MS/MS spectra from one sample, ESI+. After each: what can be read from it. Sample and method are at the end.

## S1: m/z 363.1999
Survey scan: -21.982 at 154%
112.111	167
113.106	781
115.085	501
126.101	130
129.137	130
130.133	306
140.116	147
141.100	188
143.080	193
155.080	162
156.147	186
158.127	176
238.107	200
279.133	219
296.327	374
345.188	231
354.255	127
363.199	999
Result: Neutral losses: H2O to 345.188. Low-mass fragments fit 158.127 C7H16N3O+, 143.080 C6H11N2O2+, 140.116 C7H14N3+, 130.133 C6H16N3+, 129.137 C7H17N2+, 126.101 C6H12N3+, 115.085 C5H11N2O+, 113.106 C6H13N2+, 112.111 C7H14N+. Retention time: 316 s. CE 27.

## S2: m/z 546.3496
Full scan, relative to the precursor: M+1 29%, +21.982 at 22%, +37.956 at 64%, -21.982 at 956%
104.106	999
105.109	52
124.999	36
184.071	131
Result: A weak lead: LPC 18:0 or its isomer PC O-18:0, C26H54NO7P, [M+Na]+. Confidence 0.65. Retention time: 295 s. CE 41.
Assigned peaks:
104.106 = C5H14NO+

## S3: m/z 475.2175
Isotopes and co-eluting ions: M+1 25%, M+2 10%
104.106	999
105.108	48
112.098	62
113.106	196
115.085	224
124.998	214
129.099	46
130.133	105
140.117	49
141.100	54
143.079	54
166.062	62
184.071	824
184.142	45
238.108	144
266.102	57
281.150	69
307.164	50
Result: Low-mass fragments fit 130.133 C6H16N3+, 115.085 C5H11N2O+, 113.106 C6H13N2+, 104.106 C5H14NO+. Retention time: 299 s. CE 36.

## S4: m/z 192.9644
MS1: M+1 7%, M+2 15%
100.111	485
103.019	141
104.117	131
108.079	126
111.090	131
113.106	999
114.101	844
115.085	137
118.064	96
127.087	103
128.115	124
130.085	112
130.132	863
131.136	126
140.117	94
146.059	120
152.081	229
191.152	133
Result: No confident match or formula. Retention time: 316 s. CE 13.

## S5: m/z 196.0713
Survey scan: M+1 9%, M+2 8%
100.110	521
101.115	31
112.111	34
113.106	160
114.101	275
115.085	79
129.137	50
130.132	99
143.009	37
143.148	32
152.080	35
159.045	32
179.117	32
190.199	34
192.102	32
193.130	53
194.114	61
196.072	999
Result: Tentative composition C8H15KNO2+. This ion alone may not settle the call. Retention time: 323 s. CE 13.

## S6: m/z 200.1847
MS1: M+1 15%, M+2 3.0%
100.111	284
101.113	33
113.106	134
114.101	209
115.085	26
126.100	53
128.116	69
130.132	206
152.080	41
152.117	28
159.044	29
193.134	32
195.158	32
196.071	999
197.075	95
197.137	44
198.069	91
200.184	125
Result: Low-mass fragments fit 130.132 C6H16N3+, 114.101 C5H12N3+, 113.106 C6H13N2+. Retention time: 321 s. CE 14.

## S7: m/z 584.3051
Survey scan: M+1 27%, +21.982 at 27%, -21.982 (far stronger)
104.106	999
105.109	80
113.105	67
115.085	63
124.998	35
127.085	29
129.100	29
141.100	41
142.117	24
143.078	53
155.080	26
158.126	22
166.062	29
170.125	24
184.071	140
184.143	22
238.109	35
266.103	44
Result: Low-mass fragments fit 115.085 C5H11N2O+, 104.106 C5H14NO+. Retention time: 295 s. CE 44.

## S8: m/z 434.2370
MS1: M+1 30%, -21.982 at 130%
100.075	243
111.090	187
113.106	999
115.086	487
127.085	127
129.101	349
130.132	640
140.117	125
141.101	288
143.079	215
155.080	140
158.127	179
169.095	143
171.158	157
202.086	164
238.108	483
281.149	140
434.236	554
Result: Low-mass fragments fit 171.158 C8H19N4+, 158.127 C7H16N3O+, 143.079 C6H11N2O2+, 140.117 C7H14N3+, 130.132 C6H16N3+, 115.086 C5H11N2O+, 113.106 C6H13N2+, 111.090 C6H11N2+. Retention time: 312 s. CE 32.

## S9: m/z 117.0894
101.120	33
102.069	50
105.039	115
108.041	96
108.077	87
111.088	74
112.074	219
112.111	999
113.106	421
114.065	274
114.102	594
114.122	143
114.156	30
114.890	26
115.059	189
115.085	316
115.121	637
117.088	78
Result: No confident match or formula. Retention time: 323 s. CE 6.9.

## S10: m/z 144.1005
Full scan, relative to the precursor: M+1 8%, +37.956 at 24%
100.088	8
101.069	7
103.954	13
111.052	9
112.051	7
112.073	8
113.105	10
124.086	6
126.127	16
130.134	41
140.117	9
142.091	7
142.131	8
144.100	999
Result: Tentative composition C7H14NO2+. This ion alone may not settle the call. Retention time: 323 s. CE 9.

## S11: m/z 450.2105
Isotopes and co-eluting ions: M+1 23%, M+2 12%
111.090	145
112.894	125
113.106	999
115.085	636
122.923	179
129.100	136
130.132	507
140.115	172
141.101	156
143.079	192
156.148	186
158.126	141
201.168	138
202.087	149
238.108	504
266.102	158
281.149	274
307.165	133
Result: Low-mass fragments fit 156.148 C8H18N3+, 130.132 C6H16N3+, 115.085 C5H11N2O+, 113.106 C6H13N2+. Retention time: 315 s. CE 34.

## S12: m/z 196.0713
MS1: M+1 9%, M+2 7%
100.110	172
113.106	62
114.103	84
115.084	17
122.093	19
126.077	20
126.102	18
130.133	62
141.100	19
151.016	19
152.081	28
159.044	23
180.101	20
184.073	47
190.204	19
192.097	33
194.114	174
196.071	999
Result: Tentative composition C8H15KNO2+. This ion alone may not settle the call. Retention time: 303 s. CE 13.

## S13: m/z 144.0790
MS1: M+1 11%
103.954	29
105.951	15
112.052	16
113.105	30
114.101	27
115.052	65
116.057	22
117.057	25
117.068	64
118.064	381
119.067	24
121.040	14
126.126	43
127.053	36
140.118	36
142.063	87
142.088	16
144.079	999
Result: Tentative composition C10H10N+. Confidence 0.77. Retention time: 293 s. CE 9.
Assigned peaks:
118.064 = C8H8N+ (loss of C2H2)
127.053 = C10H7+ (loss of NH3)
144.079 = C10H10N+ precursor

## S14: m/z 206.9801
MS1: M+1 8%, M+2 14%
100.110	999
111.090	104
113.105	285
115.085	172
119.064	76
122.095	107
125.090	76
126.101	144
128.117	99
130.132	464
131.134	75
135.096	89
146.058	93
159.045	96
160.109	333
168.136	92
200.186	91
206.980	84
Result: Not annotated. Retention time: 298 s. CE 14.

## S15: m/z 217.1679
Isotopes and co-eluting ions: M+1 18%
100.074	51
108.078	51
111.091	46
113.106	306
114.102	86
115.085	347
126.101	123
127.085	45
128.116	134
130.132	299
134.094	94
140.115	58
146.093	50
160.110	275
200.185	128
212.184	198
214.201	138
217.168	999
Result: Low-mass fragments fit 160.110 C11H14N+, 113.106 C6H13N2+, 111.091 C6H11N2+. Retention time: 320 s. CE 15.

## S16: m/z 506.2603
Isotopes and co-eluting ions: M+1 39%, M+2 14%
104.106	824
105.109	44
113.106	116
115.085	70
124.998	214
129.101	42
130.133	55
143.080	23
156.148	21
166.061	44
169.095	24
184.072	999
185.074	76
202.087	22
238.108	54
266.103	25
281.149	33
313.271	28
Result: Low-mass fragments fit 130.133 C6H16N3+, 115.085 C5H11N2O+, 113.106 C6H13N2+, 104.106 C5H14NO+. Retention time: 307 s. CE 38.

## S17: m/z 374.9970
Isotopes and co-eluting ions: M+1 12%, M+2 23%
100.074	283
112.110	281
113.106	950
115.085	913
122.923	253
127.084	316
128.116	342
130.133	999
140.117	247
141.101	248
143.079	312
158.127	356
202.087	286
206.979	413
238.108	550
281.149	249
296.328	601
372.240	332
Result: Low-mass fragments fit 158.127 C7H16N3O+, 140.117 C7H14N3+, 130.133 C6H16N3+, 115.085 C5H11N2O+, 113.106 C6H13N2+, 112.110 C7H14N+. Retention time: 307 s. CE 28.

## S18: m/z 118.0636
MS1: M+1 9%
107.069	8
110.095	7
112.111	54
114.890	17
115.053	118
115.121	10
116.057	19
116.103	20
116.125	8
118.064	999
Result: Ion formula C8H8N+; adduct and structure open. May be an in-source fragment. Retention time: 292 s. CE 7.

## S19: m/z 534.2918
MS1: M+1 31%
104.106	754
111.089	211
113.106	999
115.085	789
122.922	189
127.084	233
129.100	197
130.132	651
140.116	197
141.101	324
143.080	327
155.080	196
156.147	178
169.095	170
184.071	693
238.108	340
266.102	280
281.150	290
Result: Tentative composition C24H50KNO7P+. This ion alone may not settle the call. Retention time: 316 s. CE 40.

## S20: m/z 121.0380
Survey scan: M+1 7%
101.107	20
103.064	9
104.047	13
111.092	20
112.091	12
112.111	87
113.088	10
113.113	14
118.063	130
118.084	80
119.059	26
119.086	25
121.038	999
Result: No confident match or formula. Retention time: 303 s. CE 7.

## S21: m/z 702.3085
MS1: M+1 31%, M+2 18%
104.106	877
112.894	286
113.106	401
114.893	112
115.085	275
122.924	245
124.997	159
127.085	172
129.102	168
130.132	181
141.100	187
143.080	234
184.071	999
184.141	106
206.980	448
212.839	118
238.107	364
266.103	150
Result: Low-mass fragments fit 143.080 C6H11N2O2+, 130.132 C6H16N3+, 129.102 C6H13N2O+, 115.085 C5H11N2O+, 113.106 C6H13N2+, 104.106 C5H14NO+. Retention time: 304 s. CE 54.

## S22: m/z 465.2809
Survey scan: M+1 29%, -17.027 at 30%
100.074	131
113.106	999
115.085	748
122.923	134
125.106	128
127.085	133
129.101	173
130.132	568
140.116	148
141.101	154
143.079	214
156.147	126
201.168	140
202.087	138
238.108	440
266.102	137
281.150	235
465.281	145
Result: Low-mass fragments fit 130.132 C6H16N3+, 125.106 C7H13N2+, 115.085 C5H11N2O+, 113.106 C6H13N2+. Retention time: 313 s. CE 35.

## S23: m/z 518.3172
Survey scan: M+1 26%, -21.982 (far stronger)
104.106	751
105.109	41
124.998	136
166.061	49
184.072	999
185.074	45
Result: Ion C26H49NO7P+, likely [M+H]+ of C26H48NO7P; structure open. Class: Glycerophospholipids. Confidence 0.89. Retention time: 295 s. CE 39.
Assigned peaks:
104.106 = C5H14NO+
124.998 = C2H6O4P+
166.061 = C5H13NO3P+
184.072 = C5H15NO4P+

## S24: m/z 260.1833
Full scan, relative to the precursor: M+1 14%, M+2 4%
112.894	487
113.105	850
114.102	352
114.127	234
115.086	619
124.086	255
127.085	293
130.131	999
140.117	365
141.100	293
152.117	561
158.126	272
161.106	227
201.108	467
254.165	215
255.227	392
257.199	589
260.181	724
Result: Neutral losses: C6H10O4 to 114.127. Low-mass fragments fit 152.117 C8H14N3+, 140.117 C7H14N3+, 124.086 C6H10N3+, 114.127 C7H16N+. Retention time: 293 s. CE 18.

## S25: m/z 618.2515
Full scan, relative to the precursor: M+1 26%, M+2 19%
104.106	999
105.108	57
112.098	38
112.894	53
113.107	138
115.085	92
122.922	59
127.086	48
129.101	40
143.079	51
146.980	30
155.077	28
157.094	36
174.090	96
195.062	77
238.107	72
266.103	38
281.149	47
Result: Low-mass fragments fit 113.107 C6H13N2+, 104.106 C5H14NO+. Retention time: 296 s. CE 47.

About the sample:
Organism or sample type: Homo sapiens
Mass spectrometer: Agilent 6550 QTOF
Run details: material: follicular fluid; method: HILIC positive mode; sample source: Follicular fluid; fertility status: Control
Project: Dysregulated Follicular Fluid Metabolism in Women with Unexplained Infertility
